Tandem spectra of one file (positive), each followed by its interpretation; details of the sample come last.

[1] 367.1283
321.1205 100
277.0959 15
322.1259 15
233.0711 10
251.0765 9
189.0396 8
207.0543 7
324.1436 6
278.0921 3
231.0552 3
Tentative composition C20H19N2O5+. This scan alone may not settle the call. Estimated probability 0.90. Retention time: 2.1 min.
Peak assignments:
207.0543: C13H7N2O+ (C7H12O4 lost)
233.0711: C15H9N2O+ (C5H10O4 lost)
277.0959: C17H13N2O2+ (C3H6O3 lost)
321.1205: C19H17N2O3+ (CH2O2 lost)

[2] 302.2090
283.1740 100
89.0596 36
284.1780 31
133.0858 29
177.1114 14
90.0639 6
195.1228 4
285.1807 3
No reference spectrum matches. No formula scored well. Small ions: 89.0596 C4H9O2+. Possible markers: 89.0596 (polyethylene glycol unit). Retention time: 2.1 min.

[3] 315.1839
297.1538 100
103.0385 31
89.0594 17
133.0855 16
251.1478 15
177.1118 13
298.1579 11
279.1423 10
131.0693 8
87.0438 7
Reads as magnesium adduct ion (MgC15H31O3S+). Estimated probability 0.50. Retention time: 2.2 min.

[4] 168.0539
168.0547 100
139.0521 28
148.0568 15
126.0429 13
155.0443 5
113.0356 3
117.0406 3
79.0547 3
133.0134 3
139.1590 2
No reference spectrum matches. No formula scored well. Neutral losses: C2H2O to 126.0429. Small ions: 155.0443 C6H7N2O3+. Retention time: 2.2 min.

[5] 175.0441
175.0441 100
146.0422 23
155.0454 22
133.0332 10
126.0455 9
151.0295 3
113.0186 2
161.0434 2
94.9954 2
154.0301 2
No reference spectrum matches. No formula scored well. Neutral losses: C2H2O to 133.0332. Retention time: 2.2 min.

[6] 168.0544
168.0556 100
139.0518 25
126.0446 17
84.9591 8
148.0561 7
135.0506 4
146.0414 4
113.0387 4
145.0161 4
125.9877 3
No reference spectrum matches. No formula scored well. Neutral losses: C2H2O to 126.0446. Small ions: 113.0387 C9H5+. Retention time: 2.2 min.

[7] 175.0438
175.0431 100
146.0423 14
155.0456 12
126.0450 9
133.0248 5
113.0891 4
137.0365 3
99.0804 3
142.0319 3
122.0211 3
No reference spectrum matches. No formula scored well. Small ions: 99.0804 C6H11O+. Retention time: 2.2 min.

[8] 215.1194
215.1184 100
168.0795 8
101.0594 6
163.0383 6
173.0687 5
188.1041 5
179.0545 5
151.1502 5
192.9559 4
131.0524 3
Tentative composition C13H15N2O+. This scan alone may not settle the call. Retention time: 2.3 min.

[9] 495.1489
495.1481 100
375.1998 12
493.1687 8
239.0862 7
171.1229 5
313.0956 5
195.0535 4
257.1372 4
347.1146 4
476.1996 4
Tentative composition C19H28KN4O9+. This ion alone may not settle the call. Retention time: 2.3 min.

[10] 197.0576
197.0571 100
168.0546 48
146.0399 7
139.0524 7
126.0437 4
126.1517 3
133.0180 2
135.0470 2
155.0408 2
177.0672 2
Tentative composition C11H10NaO2+. This ion alone may not settle the call. Estimated probability 0.74. Retention time: 2.4 min.
Peak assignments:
168.0546: C10H9NaO+•
197.0571: C11H10NaO2+ (precursor)

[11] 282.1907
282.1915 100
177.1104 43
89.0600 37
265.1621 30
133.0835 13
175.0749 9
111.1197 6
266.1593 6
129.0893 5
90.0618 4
Tentative composition C12H28NO6+. This scan alone may not settle the call. Retention time: 2.4 min.

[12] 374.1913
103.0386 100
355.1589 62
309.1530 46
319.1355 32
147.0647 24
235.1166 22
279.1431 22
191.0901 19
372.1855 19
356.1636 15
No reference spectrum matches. No formula scored well. Small ions: 103.0386 C4H7O3+. Retention time: 2.4 min.

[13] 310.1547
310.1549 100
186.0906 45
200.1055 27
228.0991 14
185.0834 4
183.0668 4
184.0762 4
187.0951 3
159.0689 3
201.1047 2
Ion C18H20N3O2+, likely [M+H]+ of C18H19N3O2; structure open. Class: Indoles and derivatives. Estimated probability 0.90. Retention time: 2.4 min.
Chance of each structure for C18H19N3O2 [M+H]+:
Cc1nccn1CC1CCc2c(c3cccc(O)c3n2C)C1=O, p=0.27
Cc1nccn1CC1CCc2c(c3ccc(O)cc3n2C)C1=O, p=0.13
Cc1nccn1CC1CCc2c(c3cc(O)ccc3n2C)C1=O, p=0.10
something else, p=0.50
Peak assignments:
184.0762: C12H10NO+ (C6H10N2O lost)
186.0906: C12H12NO+ (C6H8N2O lost)
200.1055: C13H14NO+ (C5H6N2O lost)
310.1549: C18H20N3O2+ (precursor)

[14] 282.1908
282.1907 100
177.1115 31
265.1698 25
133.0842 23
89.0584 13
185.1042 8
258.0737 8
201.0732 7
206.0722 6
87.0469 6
Composition C12H28NO6+; not identified further. This scan alone may not settle the call. Retention time: 2.4 min.

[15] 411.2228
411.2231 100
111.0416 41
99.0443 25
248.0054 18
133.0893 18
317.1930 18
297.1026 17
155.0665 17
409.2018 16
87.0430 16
Tentative composition C18H35O10+. This scan alone may not settle the call. Much of the strong signal is not assigned to this ion. Retention time: 2.4 min.

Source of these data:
Sample origin: Homo sapiens
Mass spectrometer: maXis
Study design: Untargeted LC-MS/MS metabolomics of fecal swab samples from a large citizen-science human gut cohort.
Material: feces
Extract: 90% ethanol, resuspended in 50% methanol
Data set: AmericanGut3K dataset
Accession: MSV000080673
